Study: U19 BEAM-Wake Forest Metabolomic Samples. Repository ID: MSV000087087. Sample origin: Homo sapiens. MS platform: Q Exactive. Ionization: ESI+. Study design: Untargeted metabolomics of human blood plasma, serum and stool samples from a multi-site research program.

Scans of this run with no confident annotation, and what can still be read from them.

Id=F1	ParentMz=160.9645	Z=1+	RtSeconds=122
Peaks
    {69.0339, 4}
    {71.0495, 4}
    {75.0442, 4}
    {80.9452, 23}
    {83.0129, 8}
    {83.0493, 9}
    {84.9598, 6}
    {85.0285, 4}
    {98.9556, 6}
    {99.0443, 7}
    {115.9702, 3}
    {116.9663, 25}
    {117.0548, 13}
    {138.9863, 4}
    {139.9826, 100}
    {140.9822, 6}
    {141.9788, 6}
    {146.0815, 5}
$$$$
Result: Likely inorganic or metal-containing ion. Estimated probability 0.80.

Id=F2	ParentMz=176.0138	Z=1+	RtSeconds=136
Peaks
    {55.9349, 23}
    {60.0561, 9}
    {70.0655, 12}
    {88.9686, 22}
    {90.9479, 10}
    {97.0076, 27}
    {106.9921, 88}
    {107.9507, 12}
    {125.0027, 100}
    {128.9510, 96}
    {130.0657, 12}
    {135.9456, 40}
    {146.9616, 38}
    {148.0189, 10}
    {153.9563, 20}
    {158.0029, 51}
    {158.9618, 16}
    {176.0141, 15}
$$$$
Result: Neutral losses: H2O to 158.0029, CO to 148.0189, C5H8 to 107.9507.

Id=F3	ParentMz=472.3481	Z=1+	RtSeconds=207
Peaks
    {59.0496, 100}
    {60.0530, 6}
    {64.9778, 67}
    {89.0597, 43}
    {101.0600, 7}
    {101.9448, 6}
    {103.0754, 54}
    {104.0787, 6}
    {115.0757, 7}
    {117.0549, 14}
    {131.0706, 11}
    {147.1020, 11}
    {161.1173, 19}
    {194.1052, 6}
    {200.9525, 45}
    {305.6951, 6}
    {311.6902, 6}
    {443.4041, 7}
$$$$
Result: C22H50NO9+; most likely C22H46O9 as [M+NH4]+. No structure assigned. Class: Organooxygen compounds. Estimated probability 0.88.
Fragment ions: m/z 59.0496 C3H7O+; m/z 89.0597 C4H9O2+; m/z 101.0600 C5H9O2+; m/z 103.0754 C5H11O2+; m/z 115.0757 C6H11O2+; m/z 117.0549 C5H9O3+; m/z 131.0706 C6H11O3+; m/z 147.1020 C7H15O3+; m/z 161.1173 C8H17O3+

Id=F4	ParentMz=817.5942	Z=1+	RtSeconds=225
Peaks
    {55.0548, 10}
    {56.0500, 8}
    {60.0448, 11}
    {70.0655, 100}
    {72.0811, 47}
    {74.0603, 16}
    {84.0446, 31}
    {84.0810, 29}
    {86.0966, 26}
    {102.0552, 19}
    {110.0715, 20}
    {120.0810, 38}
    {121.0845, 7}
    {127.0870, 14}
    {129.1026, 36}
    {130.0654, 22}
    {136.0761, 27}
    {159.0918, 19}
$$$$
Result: Fragments with one fitting formula: 159.0918 C10H11N2+, 136.0761 C8H10NO+, 130.0654 C9H8N+, 129.1026 C6H13N2O+, 127.0870 C6H11N2O+, 120.0810 C8H10N+, 110.0715 C5H8N3+, 102.0552 C4H8NO2+, 86.0966 C5H12N+, 84.0810 C5H10N+, 84.0446 C4H6NO+, 74.0603 C3H8NO+, 72.0811 C4H10N+, 70.0655 C4H8N+, 60.0448 C2H6NO+, 56.0500 C3H6N+, 55.0548 C4H7+.

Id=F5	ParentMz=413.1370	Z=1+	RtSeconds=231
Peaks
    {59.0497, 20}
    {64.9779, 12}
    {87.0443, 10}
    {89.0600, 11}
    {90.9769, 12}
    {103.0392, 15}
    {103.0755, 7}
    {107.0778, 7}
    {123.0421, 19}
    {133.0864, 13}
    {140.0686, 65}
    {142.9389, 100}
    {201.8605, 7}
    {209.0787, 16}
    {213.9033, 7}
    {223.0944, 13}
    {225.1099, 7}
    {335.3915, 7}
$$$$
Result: Fragments with one fitting formula: 133.0864 C6H13O3+, 103.0755 C5H11O2+, 103.0392 C4H7O3+, 89.0600 C4H9O2+, 87.0443 C4H7O2+, 59.0497 C3H7O+.

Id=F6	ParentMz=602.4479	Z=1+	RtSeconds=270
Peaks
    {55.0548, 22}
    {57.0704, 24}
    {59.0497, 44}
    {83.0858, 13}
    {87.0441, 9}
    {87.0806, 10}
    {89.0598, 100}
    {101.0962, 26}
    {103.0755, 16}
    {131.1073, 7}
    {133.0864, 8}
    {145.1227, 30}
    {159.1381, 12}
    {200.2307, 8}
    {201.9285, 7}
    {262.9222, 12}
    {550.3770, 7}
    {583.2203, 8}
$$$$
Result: Tentatively CCCCCOCCOCCOCCOCCOCCOCCOCCOCCOCCOCCOCCCC or a related isomer (C29H60O11, [M+NH4]+). Class: Organooxygen compounds. Estimated probability 0.51.
Fragment ions: m/z 55.0548 C4H7+; m/z 57.0704 C4H9+; m/z 59.0497 C3H7O+; m/z 83.0858 C6H11+; m/z 87.0441 C4H7O2+; m/z 87.0806 C5H11O+; m/z 89.0598 C4H9O2+; m/z 101.0962 C6H13O+; m/z 103.0755 C5H11O2+; m/z 131.1073 C7H15O2+; m/z 133.0864 C6H13O3+; m/z 145.1227 C8H17O2+; m/z 159.1381 C9H19O2+

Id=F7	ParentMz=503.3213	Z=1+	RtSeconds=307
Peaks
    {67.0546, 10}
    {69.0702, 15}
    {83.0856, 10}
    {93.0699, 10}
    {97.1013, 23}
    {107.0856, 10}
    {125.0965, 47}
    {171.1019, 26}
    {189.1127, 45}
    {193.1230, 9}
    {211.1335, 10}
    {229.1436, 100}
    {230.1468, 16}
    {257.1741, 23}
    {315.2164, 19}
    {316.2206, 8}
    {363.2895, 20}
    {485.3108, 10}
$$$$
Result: C26H47O9+; most likely C26H46O9 as [M+H]+. No structure assigned. Estimated probability 0.78.
Fragment ions: m/z 67.0546 C5H7+; m/z 69.0702 C5H9+; m/z 83.0856 C6H11+; m/z 93.0699 C7H9+; m/z 97.1013 C7H13+; m/z 107.0856 C8H11+; m/z 125.0965 C8H13O+; m/z 171.1019 C9H15O3+; m/z 189.1127 C9H17O4+; m/z 193.1230 C12H17O2+; m/z 211.1335 C12H19O3+; m/z 229.1436 C12H21O4+; m/z 315.2164 C17H31O5+; m/z 363.2895 C23H39O3+; m/z 485.3108 C26H45O8+

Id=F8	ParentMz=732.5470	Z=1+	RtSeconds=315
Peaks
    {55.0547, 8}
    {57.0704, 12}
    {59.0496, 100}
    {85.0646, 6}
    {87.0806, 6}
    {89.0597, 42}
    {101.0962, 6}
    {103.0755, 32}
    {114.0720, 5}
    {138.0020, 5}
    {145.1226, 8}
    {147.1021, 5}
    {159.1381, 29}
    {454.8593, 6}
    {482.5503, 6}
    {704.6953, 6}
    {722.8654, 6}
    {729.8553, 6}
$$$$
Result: C36H78NO13+; most likely C36H74O13 as [M+NH4]+. No structure assigned. Class: Organooxygen compounds. Estimated probability 0.90.
Fragment ions: m/z 55.0547 C4H7+; m/z 57.0704 C4H9+; m/z 59.0496 C3H7O+; m/z 85.0646 C5H9O+; m/z 87.0806 C5H11O+; m/z 89.0597 C4H9O2+; m/z 101.0962 C6H13O+; m/z 103.0755 C5H11O2+; m/z 145.1226 C8H17O2+; m/z 147.1021 C7H15O3+; m/z 159.1381 C9H19O2+

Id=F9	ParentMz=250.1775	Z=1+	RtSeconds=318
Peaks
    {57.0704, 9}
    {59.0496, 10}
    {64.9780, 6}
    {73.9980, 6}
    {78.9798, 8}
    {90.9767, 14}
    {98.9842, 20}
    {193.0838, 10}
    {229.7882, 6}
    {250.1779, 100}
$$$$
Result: Ion formula probably C13H25NNaO2+. This ion alone may not settle the call.

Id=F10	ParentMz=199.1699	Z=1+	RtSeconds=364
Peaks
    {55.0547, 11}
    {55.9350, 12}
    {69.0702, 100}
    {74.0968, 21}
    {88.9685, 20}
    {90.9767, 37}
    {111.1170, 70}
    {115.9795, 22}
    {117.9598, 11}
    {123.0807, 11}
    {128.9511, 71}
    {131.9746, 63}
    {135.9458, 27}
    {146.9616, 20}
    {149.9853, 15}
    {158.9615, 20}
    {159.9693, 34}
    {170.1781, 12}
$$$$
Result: C12H23O2+; most likely C12H22O2 as [M+H]+. No structure assigned. Much of the strong signal is not assigned to this ion.

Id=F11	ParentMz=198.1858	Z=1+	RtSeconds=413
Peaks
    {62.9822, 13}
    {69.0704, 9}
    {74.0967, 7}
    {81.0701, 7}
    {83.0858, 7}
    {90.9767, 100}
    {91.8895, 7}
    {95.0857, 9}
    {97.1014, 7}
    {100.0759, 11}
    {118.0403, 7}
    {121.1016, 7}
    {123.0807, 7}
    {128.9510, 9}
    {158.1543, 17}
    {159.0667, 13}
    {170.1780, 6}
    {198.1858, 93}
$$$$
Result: Ion formula probably C12H24NO+. This scan alone may not settle the call. Much of the strong signal is not assigned to this ion.

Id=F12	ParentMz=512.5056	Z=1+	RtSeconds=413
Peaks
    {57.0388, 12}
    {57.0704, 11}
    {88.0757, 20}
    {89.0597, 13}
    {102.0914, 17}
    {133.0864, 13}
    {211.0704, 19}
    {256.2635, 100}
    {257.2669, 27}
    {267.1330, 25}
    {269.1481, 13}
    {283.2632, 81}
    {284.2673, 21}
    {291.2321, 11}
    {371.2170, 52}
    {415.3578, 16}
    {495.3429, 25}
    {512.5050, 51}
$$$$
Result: Ion formula probably C32H66NO3+. The call may need more than this one scan. Estimated probability 0.59.
Fragment ions: m/z 57.0704 C4H9+; m/z 88.0757 C4H10NO+; m/z 102.0914 C5H12NO+; m/z 256.2635 C16H34NO+; m/z 283.2632 C18H35O2+; m/z 512.5050 C32H66NO3+ precursor
